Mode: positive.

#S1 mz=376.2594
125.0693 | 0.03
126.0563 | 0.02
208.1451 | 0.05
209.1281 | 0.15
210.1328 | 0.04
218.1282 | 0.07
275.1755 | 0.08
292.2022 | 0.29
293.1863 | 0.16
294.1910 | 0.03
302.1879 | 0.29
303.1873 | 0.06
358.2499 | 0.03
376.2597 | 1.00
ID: Likely CC(C)(C)C(=O)Nc1cc(NC(=O)C(C)(C)C)cc(NC(=O)C(C)(C)C)c1 (C21H33N3O3, [M+H]+). tR 4.4 min.
Possible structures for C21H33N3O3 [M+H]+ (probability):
  CC(C)(C)C(=O)Nc1cc(NC(=O)C(C)(C)C)cc(NC(=O)C(C)(C)C)c1: 0.70
  something else: 0.30

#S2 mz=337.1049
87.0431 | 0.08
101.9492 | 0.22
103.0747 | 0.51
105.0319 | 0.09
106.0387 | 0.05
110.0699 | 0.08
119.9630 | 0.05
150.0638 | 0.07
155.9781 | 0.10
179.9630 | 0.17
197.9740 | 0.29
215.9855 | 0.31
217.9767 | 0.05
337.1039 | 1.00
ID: The ion is C18H18NaO5+. This ion alone may not settle the call. tR 4.7 min.

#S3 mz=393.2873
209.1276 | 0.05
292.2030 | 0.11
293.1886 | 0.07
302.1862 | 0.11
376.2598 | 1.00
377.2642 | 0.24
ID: Losses from the precursor: NH3 to 376.2598. [M+NH4]+ of C21H33N3O3; best candidate, uncertain: CC(C)(C)C(=O)Nc1cc(NC(=O)C(C)(C)C)cc(NC(=O)C(C)(C)C)c1. tR 4.4 min.
Possible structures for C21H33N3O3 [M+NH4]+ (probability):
  CC(C)(C)C(=O)Nc1cc(NC(=O)C(C)(C)C)cc(NC(=O)C(C)(C)C)c1: 0.67
  N-[3,5-bis(2-methylbutanoylamino)phenyl]-2-methylbutanamide, CCC(C)C(=O)Nc1cc(NC(=O)C(C)CC)cc(NC(=O)C(C)CC)c1: 0.05
  something else: 0.28

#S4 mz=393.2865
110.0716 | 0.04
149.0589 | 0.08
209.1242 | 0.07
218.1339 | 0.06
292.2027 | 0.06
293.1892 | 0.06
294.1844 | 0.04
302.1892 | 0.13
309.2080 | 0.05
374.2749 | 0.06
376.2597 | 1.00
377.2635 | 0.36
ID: Losses from the precursor: NH3 to 376.2597. [M+NH4]+ of C21H33N3O3; best candidate, uncertain: CC(C)(C)C(=O)Nc1cc(NC(=O)C(C)(C)C)cc(NC(=O)C(C)(C)C)c1. tR 4.5 min.
Possible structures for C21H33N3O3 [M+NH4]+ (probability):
  CC(C)(C)C(=O)Nc1cc(NC(=O)C(C)(C)C)cc(NC(=O)C(C)(C)C)c1: 0.66
  N-[3,5-bis(2-methylbutanoylamino)phenyl]-2-methylbutanamide, CCC(C)C(=O)Nc1cc(NC(=O)C(C)CC)cc(NC(=O)C(C)CC)c1: 0.05
  something else: 0.29

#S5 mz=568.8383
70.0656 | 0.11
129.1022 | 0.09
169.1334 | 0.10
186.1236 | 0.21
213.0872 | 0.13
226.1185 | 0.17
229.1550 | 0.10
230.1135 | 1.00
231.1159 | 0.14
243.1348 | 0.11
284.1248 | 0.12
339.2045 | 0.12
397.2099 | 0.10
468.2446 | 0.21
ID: Fragments with one fitting formula: 169.1334 C9H17N2O+, 129.1022 C6H13N2O+, 70.0656 C4H8N+. tR 3.0 min.

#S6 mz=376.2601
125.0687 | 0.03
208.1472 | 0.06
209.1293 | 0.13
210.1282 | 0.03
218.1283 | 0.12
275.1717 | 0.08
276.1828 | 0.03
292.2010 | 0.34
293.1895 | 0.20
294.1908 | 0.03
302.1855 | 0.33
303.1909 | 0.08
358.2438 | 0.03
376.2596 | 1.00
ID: Likely CC(C)(C)C(=O)Nc1cc(NC(=O)C(C)(C)C)cc(NC(=O)C(C)(C)C)c1 (C21H33N3O3, [M+H]+). Likely class: Benzene and substituted derivatives. tR 4.4 min.
Possible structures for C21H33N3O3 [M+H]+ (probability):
  CC(C)(C)C(=O)Nc1cc(NC(=O)C(C)(C)C)cc(NC(=O)C(C)(C)C)c1: 0.70
  something else: 0.30

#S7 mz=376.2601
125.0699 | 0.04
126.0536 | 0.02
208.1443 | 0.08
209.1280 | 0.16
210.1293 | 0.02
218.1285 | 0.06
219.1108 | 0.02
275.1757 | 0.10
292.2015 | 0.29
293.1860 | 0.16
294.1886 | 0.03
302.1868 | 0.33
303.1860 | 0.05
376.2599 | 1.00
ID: Likely CC(C)(C)C(=O)Nc1cc(NC(=O)C(C)(C)C)cc(NC(=O)C(C)(C)C)c1 (C21H33N3O3, [M+H]+). Likely class: Benzene and substituted derivatives. tR 4.5 min.
Possible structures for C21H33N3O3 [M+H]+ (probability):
  CC(C)(C)C(=O)Nc1cc(NC(=O)C(C)(C)C)cc(NC(=O)C(C)(C)C)c1: 0.70
  something else: 0.30

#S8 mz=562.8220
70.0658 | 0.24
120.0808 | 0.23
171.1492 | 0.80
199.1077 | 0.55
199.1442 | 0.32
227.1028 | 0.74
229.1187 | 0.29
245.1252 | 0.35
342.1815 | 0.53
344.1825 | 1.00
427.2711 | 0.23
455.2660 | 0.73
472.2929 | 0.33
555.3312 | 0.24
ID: Fragments with one fitting formula: 171.1492 C9H19N2O+, 120.0808 C8H10N+, 70.0658 C4H8N+. Commonly read as 120.0808 (phenylalanine immonium), 70.0658 (proline immonium), though other structures fit. tR 3.4 min.

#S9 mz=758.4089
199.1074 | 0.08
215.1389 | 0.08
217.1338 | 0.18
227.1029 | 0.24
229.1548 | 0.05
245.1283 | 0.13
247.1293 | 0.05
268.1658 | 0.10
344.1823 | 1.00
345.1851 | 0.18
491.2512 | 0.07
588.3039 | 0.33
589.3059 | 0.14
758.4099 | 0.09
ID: C37H56N7O10+; most likely C37H55N7O10 as [M+H]+. No structure assigned. tR 3.2 min.
Possible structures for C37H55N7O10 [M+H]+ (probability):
  CC(NC(=O)C(N)C(C)C)C(=O)N1CCCC1C(=O)NC(Cc1ccccc1)C(=O)N1CCCC1C(=O)NC(CCC(=O)O)C(=O)NC(C(=O)O)C(C)C (in silico): 0.22
  something else: 0.78

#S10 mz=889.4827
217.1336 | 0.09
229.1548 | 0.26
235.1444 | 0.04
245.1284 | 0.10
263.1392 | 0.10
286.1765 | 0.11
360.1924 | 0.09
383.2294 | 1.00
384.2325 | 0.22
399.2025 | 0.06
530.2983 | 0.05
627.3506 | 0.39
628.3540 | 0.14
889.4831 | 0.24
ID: Tentatively CCC(C)C(NC(=O)C1CCCN1C(=O)CNC(=O)C1CCCN1C(=O)C(Cc1ccccc1)NC(=O)C1CCCN1C(=O)C(Cc1ccc(O)cc1)NC(=O)C(N)C(C)C)C(=O)O or a related isomer (C46H64N8O10, [M+H]+). tR 3.3 min.
Possible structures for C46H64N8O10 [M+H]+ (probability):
  CCC(C)C(NC(=O)C1CCCN1C(=O)CNC(=O)C1CCCN1C(=O)C(Cc1ccccc1)NC(=O)C1CCCN1C(=O)C(Cc1ccc(O)cc1)NC(=O)C(N)C(C)C)C(=O)O: 0.38
  something else: 0.62

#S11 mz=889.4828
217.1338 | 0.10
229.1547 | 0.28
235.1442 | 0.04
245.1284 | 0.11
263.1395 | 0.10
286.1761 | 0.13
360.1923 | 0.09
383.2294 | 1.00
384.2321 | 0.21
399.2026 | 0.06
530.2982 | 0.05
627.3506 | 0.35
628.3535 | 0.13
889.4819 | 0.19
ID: Tentatively CCC(C)C(NC(=O)C1CCCN1C(=O)CNC(=O)C1CCCN1C(=O)C(Cc1ccccc1)NC(=O)C1CCCN1C(=O)C(Cc1ccc(O)cc1)NC(=O)C(N)C(C)C)C(=O)O or a related isomer (C46H64N8O10, [M+H]+). tR 3.4 min.
Possible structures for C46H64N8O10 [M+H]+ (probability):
  CCC(C)C(NC(=O)C1CCCN1C(=O)CNC(=O)C1CCCN1C(=O)C(Cc1ccccc1)NC(=O)C1CCCN1C(=O)C(Cc1ccc(O)cc1)NC(=O)C(N)C(C)C)C(=O)O: 0.38
  something else: 0.62

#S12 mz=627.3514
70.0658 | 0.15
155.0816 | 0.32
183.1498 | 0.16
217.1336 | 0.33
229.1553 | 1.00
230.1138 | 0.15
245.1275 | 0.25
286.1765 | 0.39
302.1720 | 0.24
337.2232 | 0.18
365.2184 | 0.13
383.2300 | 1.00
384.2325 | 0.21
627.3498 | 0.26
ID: Tentatively Isoleucine, L-prolyl-phenylalanyl-prolylglycyl-prolyl-, CCC(C)C(NC(=O)C1CCCN1C(=O)CNC(=O)C1CCCN1C(=O)C(Cc1ccccc1)NC(=O)C1CCCN1)C(=O)O or a related isomer (C32H46N6O7, [M+H]+). tR 3.1 min.
Possible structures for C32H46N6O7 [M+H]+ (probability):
  Isoleucine, L-prolyl-phenylalanyl-prolylglycyl-prolyl-, CCC(C)C(NC(=O)C1CCCN1C(=O)CNC(=O)C1CCCN1C(=O)C(Cc1ccccc1)NC(=O)C1CCCN1)C(=O)O: 0.69
  CC(C)CC(NC(=O)C1CCCN1C(=O)CNC(=O)C1CCCN1C(=O)C(Cc1ccccc1)NC(=O)C1CCCN1)C(=O)O (in silico): 0.03
  something else: 0.28

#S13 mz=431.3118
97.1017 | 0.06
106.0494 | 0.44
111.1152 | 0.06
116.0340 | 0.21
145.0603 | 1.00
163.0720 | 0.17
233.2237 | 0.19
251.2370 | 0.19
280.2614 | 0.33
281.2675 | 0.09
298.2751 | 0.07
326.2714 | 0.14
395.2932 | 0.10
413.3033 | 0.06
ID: Tentatively N-3-hydroxy-13-methyl-hexadecanoyl glycyl-serine, CC(C)CCCCCCCCCCCC(O)CC(=O)NCC(=O)NC(CO)C(=O)O or a related isomer (C22H42N2O6, [M+H]+). Likely class: Carboxylic acids and derivatives. tR 5.0 min.
Possible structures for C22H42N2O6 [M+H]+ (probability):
  N-3-hydroxy-13-methyl-hexadecanoyl glycyl-serine, CC(C)CCCCCCCCCCCC(O)CC(=O)NCC(=O)NC(CO)C(=O)O: 0.64
  CCCCCCCCCCCCCCC(O)CC(=O)NCC(=O)NC(CO)C(=O)O (in silico): 0.04
  something else: 0.32

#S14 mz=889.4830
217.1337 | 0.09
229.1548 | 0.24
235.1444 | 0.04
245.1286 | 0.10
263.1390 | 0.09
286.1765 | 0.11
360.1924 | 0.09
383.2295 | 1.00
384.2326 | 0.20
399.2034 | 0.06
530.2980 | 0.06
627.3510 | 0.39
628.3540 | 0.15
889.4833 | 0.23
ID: Tentatively CCC(C)C(NC(=O)C1CCCN1C(=O)CNC(=O)C1CCCN1C(=O)C(Cc1ccccc1)NC(=O)C1CCCN1C(=O)C(Cc1ccc(O)cc1)NC(=O)C(N)C(C)C)C(=O)O or a related isomer (C46H64N8O10, [M+H]+). tR 3.4 min.
Possible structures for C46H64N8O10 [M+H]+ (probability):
  CCC(C)C(NC(=O)C1CCCN1C(=O)CNC(=O)C1CCCN1C(=O)C(Cc1ccccc1)NC(=O)C1CCCN1C(=O)C(Cc1ccc(O)cc1)NC(=O)C(N)C(C)C)C(=O)O: 0.38
  something else: 0.62

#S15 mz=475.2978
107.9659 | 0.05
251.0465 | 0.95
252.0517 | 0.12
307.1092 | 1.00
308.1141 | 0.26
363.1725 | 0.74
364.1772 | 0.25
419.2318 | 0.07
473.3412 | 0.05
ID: C28H44O4P+; most likely C28H43O4P as [M+H]+. No structure assigned. tR 5.7 min.
Possible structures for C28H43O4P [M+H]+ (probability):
  bis(2,4-ditert-butylphenyl) hydrogen phosphate, CC(C)(C)c1ccc(OP(=O)(O)Oc2ccc(C(C)(C)C)cc2C(C)(C)C)c(C(C)(C)C)c1: 0.30
  bis(2,6-ditert-butylphenyl) hydrogen phosphate, CC(C)(C)c1cccc(C(C)(C)C)c1OP(=O)(O)Oc1c(C(C)(C)C)cccc1C(C)(C)C: 0.07
  CC(C)(C)CC(C)(C)c1ccc(OP(=O)(O)Oc2ccc(C(C)(C)CC(C)(C)C)cc2)cc1: 0.04
  bis(3,5-ditert-butylphenyl) hydrogen phosphate, CC(C)(C)c1cc(OP(=O)(O)Oc2cc(C(C)(C)C)cc(C(C)(C)C)c2)cc(C(C)(C)C)c1: 0.03
  something else: 0.56

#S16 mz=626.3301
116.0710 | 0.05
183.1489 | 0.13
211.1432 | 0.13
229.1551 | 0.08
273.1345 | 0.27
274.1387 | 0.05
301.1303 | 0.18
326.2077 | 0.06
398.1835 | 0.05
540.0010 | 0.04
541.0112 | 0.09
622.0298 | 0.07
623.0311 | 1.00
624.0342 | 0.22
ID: C31H44N7O7+; most likely C31H43N7O7 as [M+H]+. No structure assigned. Some main peaks are unassigned, so the spectrum may be mixed. tR 3.8 min.

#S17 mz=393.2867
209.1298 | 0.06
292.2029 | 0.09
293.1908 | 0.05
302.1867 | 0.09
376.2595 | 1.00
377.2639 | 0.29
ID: Losses from the precursor: NH3 to 376.2595. [M+NH4]+ of C21H33N3O3; best candidate, uncertain: CC(C)(C)C(=O)Nc1cc(NC(=O)C(C)(C)C)cc(NC(=O)C(C)(C)C)c1. tR 4.5 min.
Possible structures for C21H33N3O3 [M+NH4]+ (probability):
  CC(C)(C)C(=O)Nc1cc(NC(=O)C(C)(C)C)cc(NC(=O)C(C)(C)C)c1: 0.67
  N-[3,5-bis(2-methylbutanoylamino)phenyl]-2-methylbutanamide, CCC(C)C(=O)Nc1cc(NC(=O)C(C)CC)cc(NC(=O)C(C)CC)c1: 0.05
  something else: 0.28

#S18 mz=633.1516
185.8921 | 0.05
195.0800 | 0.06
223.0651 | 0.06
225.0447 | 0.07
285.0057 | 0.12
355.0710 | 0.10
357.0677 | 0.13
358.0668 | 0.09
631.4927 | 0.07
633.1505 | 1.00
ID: Reads as siloxane background ion. This scan alone may not settle the call. tR 6.5 min.

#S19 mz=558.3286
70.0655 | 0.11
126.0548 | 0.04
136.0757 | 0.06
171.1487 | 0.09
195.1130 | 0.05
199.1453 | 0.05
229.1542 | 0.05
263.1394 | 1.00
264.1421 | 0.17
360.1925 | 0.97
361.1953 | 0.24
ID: [M+H]+ of C29H43N5O6; probably CC(C)C(N)C(=O)NC(C(=O)N1CCCC1C(=O)N1CCCC1C(=O)NC(Cc1ccccc1)C(=O)O)C(C)C or a near isomer. tR 3.1 min.
Possible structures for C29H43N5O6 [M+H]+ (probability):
  CC(C)C(N)C(=O)NC(C(=O)N1CCCC1C(=O)N1CCCC1C(=O)NC(Cc1ccccc1)C(=O)O)C(C)C: 0.78
  something else: 0.22

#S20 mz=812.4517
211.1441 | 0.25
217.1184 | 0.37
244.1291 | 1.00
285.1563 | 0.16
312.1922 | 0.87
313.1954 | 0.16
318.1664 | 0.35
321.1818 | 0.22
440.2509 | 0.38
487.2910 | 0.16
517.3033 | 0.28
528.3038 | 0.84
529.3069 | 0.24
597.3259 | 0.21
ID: C36H62N9O12+; most likely C36H61N9O12 as [M+H]+. No structure assigned. This scan alone may not settle the call. tR 2.7 min.

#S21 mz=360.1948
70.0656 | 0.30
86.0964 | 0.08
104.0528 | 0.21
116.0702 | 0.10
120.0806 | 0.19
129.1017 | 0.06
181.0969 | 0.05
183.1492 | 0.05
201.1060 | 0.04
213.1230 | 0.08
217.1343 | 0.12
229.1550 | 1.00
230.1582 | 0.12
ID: Tentatively Met-Pro-Ile, CCC(C)C(NC(=O)C1CCCN1C(=O)C(N)CCSC)C(=O)O or a related isomer (C16H29N3O4S, [M+H]+). tR 2.7 min.
Possible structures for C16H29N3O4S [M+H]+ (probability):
  Met-Pro-Ile, CCC(C)C(NC(=O)C1CCCN1C(=O)C(N)CCSC)C(=O)O: 0.11
  Met-Pro-Leu, CSCCC(N)C(=O)N1CCCC1C(=O)NC(CC(C)C)C(=O)O: 0.05
  something else: 0.84

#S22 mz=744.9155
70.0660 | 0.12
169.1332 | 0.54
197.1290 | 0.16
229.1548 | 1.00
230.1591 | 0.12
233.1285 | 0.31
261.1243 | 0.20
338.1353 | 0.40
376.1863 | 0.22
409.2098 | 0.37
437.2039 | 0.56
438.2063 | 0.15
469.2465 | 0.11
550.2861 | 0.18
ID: Unassigned. tR 3.6 min.

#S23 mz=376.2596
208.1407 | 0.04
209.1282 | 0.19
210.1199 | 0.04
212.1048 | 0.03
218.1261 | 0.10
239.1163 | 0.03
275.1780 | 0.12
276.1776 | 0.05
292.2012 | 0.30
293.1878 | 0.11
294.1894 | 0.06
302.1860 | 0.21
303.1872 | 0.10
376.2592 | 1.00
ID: Likely CC(C)(C)C(=O)Nc1cc(NC(=O)C(C)(C)C)cc(NC(=O)C(C)(C)C)c1 (C21H33N3O3, [M+H]+). This scan alone may not settle the call. tR 4.5 min.
Possible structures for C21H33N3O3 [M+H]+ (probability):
  CC(C)(C)C(=O)Nc1cc(NC(=O)C(C)(C)C)cc(NC(=O)C(C)(C)C)c1: 0.72
  something else: 0.28

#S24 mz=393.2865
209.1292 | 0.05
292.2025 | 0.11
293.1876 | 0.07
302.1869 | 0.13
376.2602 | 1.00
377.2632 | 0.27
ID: Losses from the precursor: NH3 to 376.2602. [M+NH4]+ of C21H33N3O3; best candidate, uncertain: CC(C)(C)C(=O)Nc1cc(NC(=O)C(C)(C)C)cc(NC(=O)C(C)(C)C)c1. tR 4.4 min.
Possible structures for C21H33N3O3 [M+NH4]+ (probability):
  CC(C)(C)C(=O)Nc1cc(NC(=O)C(C)(C)C)cc(NC(=O)C(C)(C)C)c1: 0.67
  N-[3,5-bis(2-methylbutanoylamino)phenyl]-2-methylbutanamide, CCC(C)C(=O)Nc1cc(NC(=O)C(C)CC)cc(NC(=O)C(C)CC)c1: 0.05
  something else: 0.28

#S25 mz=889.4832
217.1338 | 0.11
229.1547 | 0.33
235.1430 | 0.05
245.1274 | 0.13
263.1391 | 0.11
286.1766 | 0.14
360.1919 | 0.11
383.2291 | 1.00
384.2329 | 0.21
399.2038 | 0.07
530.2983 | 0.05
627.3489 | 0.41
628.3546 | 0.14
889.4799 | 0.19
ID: Tentatively CCC(C)C(NC(=O)C1CCCN1C(=O)CNC(=O)C1CCCN1C(=O)C(Cc1ccccc1)NC(=O)C1CCCN1C(=O)C(Cc1ccc(O)cc1)NC(=O)C(N)C(C)C)C(=O)O or a related isomer (C46H64N8O10, [M+H]+). Likely class: Carboxylic acids and derivatives. tR 3.5 min.
Possible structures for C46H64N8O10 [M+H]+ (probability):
  CCC(C)C(NC(=O)C1CCCN1C(=O)CNC(=O)C1CCCN1C(=O)C(Cc1ccccc1)NC(=O)C1CCCN1C(=O)C(Cc1ccc(O)cc1)NC(=O)C(N)C(C)C)C(=O)O: 0.38
  something else: 0.62

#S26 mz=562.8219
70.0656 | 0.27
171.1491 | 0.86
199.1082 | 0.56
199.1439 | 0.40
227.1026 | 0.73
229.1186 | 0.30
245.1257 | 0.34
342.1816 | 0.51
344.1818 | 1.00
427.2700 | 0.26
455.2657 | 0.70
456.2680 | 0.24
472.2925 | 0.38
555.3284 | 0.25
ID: Fragments with one fitting formula: 171.1491 C9H19N2O+, 70.0656 C4H8N+. Commonly read as 70.0656 (proline immonium), though other structures fit. tR 3.4 min.

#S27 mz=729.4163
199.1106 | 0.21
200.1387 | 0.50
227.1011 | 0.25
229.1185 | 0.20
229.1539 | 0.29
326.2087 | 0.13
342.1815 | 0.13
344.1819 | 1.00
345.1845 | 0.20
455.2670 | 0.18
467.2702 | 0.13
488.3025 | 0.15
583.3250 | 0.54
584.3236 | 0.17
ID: No annotation. tR 3.7 min.

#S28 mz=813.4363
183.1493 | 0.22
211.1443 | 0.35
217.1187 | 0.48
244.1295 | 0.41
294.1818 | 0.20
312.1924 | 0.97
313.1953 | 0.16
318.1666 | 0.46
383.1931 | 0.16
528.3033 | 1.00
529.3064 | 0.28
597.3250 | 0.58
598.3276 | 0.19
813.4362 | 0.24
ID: C36H61N8O13+; most likely C36H60N8O13 as [M+H]+. No structure assigned. tR 2.7 min.

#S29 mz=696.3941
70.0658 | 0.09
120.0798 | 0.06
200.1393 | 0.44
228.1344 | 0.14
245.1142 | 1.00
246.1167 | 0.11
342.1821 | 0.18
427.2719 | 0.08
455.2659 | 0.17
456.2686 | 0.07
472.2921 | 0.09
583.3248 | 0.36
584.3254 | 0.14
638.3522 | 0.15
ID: Fragments with one fitting formula: 120.0798 C8H10N+, 70.0658 C4H8N+. tR 3.6 min.

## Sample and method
Organism or sample type: Bacteroides thetaiotaomicron
MS platform: impact HD
Preparation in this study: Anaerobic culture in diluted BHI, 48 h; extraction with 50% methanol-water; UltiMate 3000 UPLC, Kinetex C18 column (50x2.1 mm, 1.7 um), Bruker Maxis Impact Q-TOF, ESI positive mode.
Extract: methanol-water (1:1)
Treatment: no compound mix (control)
Setting: anaerobic
Material: bacterial culture
Time: 48 h
Medium: diluted BHI
Strain: VPI-5482
Project: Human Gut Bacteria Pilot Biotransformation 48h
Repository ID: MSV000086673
